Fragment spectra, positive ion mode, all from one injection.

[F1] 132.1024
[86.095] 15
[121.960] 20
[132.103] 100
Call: The ion is C6H14NO2+. This scan alone may not settle the call. tR 9.7 min.

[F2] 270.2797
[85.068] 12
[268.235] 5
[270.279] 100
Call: Tentative composition C17H36NO+. This scan alone may not settle the call. tR 9.9 min.

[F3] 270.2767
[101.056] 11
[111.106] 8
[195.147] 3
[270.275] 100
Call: Tentative composition C17H36NO+. This scan alone may not settle the call. tR 9.9 min.

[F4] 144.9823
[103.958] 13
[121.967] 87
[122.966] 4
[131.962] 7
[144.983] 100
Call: Tentative composition C5H2N2NaS+. This scan alone may not settle the call. Some main peaks are unassigned, so the spectrum may be mixed. tR 9.9 min.

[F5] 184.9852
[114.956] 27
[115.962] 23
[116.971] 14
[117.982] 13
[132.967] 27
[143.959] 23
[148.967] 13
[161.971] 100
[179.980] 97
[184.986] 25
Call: Reads as inorganic or metal-containing ion. tR 10.0 min.

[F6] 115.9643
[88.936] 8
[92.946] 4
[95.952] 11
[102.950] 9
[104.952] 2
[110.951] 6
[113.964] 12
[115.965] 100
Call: Reads as inorganic or metal-containing ion. tR 10.0 min.

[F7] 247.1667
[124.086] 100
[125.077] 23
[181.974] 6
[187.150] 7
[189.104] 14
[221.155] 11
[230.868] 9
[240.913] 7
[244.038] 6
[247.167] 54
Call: The ion is C12H19N6+. This scan alone may not settle the call. tR 10.0 min.
Peaks: 247.167 C12H19N6+ (precursor); 124.086 C6H10N3+ (loss of C6H9N3)

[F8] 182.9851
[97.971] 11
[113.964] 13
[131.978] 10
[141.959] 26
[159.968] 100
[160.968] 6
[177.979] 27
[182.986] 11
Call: Reads as inorganic or metal-containing ion. tR 10.0 min.

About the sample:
MS platform: maXis
Setting: healthy human skin isolate
Material: bacterial culture supernatant extract
Extract: methanol
Run type: medium control
Medium: Tryptic Soy Broth
Title: Staphylococcus healthy skin isolates
